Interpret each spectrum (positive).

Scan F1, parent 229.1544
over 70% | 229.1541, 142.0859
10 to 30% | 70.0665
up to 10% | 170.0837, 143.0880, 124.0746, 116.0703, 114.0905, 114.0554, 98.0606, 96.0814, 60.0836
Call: [M]+ of C11H21N2O3; best candidate, uncertain: Tmap, CC(C(=O)N1CCCC1C(=O)[O-])[N+](C)(C)C. It comes off at 0.4 min.
Annotated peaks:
- m/z 229.1541 precursor
- m/z 142.0859 C7H12NO2+ (C4H9NO lost)
- m/z 124.0746 C7H10NO+
- m/z 114.0905 C6H12NO+
- m/z 114.0554 C5H8NO2+
- m/z 96.0814 C6H10N+
Chance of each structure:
- Tmap, CC(C(=O)N1CCCC1C(=O)[O-])[N+](C)(C)C as [M]+ 0.69
- C[N+](C)(C)CCC(=O)N1CCCC1C(=O)O as [M]+ (in silico) 0.03
- other 0.28

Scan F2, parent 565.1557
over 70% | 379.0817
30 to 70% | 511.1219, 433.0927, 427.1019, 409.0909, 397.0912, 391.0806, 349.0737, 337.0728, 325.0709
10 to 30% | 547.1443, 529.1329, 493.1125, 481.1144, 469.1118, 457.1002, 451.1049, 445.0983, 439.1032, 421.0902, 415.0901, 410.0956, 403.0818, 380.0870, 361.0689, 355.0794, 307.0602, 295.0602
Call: Composition C26H29O14+; not identified further. Likely class: Flavonoids. It comes off at 3.5 min.
Annotated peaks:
- m/z 547.1443 C26H27O13+ (H2O lost)
- m/z 529.1329 C26H25O12+ (2 H2O lost)
- m/z 511.1219 C26H23O11+ (3 H2O lost)
- m/z 493.1125 C26H21O10+ (H8O4 lost)
- m/z 481.1144 C25H21O10+ (CH8O4 lost)
- m/z 469.1118 C24H21O10+ (C2H8O4 lost)
- m/z 457.1002 C19H21O13+
- m/z 445.0983 C18H21O13+
- m/z 439.1032 C23H19O9+
- m/z 433.0927 C24H17O8+
- m/z 427.1019 C22H19O9+
- m/z 421.0902 C23H17O8+
- m/z 403.0818 C23H15O7+
- m/z 397.0912 C21H17O8+
- m/z 355.0794 C19H15O7+
- m/z 349.0737 C13H17O11+
- m/z 325.0709 C18H13O6+
- m/z 307.0602 C18H11O5+
- m/z 295.0602 C17H11O5+

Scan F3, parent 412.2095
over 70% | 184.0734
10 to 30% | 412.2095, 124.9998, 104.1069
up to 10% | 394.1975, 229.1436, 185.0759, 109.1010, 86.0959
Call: Tentatively the lipid LPC 9:1;O (C17H34NO8P, [M+H]+). It comes off at 3.5 min.
Annotated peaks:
- m/z 412.2095 precursor
- m/z 229.1436 C12H21O4+
- m/z 124.9998 C2H6O4P+
- m/z 104.1069 C5H14NO+
- m/z 86.0959 C5H12N+

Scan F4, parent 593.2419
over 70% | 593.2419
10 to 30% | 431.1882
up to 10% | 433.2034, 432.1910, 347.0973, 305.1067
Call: Formula candidates: C30H41O10S+ (score 0.20, explains 100%). Precursor loses C6H10O5 to 431.1882. It comes off at 3.5 min.

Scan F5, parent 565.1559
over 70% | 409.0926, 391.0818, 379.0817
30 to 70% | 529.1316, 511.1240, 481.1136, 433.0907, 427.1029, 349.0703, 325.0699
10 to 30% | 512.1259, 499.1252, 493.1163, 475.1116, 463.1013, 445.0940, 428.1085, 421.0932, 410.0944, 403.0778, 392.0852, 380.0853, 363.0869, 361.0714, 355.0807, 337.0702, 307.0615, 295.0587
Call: Composition C26H29O14+; not identified further. It comes off at 3.6 min.

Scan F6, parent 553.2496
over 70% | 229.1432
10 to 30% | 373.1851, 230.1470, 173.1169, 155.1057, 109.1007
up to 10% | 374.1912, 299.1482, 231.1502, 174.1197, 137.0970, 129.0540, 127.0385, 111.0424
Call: Precursor loses C6H12O6 to 373.1851, C12H20O10 to 229.1432. Fragments with one fitting formula: 109.1007 C8H13+. It comes off at 3.6 min.

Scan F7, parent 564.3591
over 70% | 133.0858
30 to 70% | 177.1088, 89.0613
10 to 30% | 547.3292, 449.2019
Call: Composition C24H54NO13+; not identified further. This scan alone may not settle the call. Some main peaks are unassigned, so the spectrum may be mixed. It comes off at 3.8 min.

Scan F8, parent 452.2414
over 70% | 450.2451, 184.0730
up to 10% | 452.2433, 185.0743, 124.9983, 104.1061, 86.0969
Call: Likely formula C20H38NO8P ([M+H]+, ion C20H39NO8P+). Likely class: Glycerophospholipids. It comes off at 4.3 min.
Annotated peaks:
- m/z 452.2433 precursor
- m/z 104.1061 C5H14NO+

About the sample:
Source given for the study: food metagenome
MS platform: maXis
Extract: ethanol-water (19:1)
Setting: solid material, frozen
Method: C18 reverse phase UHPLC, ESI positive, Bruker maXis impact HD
Material: Grain_mixtures_zoo_foods_corn_base
Food category: food_source_plant
Project: GFOP - Food - Beverage - Data set 1
MassIVE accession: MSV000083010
